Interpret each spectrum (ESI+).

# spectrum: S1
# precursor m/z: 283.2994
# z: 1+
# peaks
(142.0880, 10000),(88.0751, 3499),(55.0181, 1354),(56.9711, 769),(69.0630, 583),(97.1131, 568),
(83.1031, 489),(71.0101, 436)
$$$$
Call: Not annotated. RT 1412 s.

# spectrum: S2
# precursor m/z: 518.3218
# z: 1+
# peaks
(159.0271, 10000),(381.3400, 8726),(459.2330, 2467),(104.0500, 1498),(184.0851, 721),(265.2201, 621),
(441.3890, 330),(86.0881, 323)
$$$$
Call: Composition C24H50NNaO7P+; not identified further. This ion alone may not settle the call. RT 1412 s.

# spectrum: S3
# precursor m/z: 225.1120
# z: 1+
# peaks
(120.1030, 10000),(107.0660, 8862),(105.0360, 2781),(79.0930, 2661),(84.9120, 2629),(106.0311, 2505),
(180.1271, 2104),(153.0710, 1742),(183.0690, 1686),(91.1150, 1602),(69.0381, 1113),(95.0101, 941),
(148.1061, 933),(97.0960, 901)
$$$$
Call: Composition C12H17O4+; not identified further. A better scan would help confirm this. Much of the strong signal is not assigned to this ion. RT 1413 s.

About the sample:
Organism: Homo sapiens
Mass spectrometer: Orbitrap Eclipse
Preparation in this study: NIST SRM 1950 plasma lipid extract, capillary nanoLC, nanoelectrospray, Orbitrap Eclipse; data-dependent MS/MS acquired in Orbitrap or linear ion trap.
Method: MS/MS in quadrupole linear ion trap
Material: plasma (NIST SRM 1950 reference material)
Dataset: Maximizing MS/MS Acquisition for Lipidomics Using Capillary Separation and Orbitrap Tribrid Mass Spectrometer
Tags: lipidomics, nanoLC, tribrid instrument
